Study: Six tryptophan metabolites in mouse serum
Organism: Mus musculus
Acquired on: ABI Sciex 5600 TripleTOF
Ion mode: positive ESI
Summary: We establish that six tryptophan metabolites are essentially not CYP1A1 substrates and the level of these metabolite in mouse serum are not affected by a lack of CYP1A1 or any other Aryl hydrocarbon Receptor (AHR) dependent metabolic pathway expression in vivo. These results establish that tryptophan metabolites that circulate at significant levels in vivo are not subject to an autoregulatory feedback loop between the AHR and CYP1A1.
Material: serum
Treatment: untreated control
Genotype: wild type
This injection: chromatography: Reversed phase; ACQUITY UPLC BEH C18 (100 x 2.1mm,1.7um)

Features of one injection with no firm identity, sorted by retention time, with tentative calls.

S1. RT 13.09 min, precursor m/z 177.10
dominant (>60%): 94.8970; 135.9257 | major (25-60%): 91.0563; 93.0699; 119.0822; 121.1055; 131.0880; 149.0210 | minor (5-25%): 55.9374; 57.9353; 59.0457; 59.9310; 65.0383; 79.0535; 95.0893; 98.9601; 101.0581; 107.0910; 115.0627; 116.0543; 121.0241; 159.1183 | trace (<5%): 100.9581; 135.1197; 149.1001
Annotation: Unassigned.

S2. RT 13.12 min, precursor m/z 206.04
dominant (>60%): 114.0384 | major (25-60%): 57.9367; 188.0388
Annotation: Reads as siloxane background ion. A better scan would help confirm this.

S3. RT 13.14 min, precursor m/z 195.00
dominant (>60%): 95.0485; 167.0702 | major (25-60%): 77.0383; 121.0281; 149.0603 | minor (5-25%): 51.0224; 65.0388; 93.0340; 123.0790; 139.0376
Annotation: Unknown.

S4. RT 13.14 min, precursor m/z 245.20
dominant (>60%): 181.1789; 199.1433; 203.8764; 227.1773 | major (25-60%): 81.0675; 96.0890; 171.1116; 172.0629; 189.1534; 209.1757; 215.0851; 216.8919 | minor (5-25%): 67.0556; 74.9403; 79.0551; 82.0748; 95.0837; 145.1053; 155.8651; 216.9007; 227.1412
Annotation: Reads as inorganic or metal-containing ion. A better scan would help confirm this.

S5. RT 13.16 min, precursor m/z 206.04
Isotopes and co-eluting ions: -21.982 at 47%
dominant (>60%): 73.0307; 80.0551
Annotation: Reads as siloxane background ion. A better scan would help confirm this.

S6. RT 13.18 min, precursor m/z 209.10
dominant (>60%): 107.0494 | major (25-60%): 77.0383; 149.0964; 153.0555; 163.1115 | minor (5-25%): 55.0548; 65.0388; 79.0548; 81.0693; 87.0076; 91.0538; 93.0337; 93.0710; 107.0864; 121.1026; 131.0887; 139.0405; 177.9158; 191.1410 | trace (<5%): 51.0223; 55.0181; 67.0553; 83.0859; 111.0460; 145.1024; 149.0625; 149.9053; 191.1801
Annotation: Reads as inorganic or metal-containing ion. A better scan would help confirm this.

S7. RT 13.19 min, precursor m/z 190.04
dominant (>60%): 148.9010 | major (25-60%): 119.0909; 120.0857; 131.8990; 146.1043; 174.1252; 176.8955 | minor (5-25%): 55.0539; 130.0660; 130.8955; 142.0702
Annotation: Reads as inorganic or metal-containing ion. A better scan would help confirm this.

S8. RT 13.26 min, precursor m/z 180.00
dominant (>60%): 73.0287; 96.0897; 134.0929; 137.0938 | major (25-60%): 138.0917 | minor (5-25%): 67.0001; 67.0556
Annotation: Unassigned.
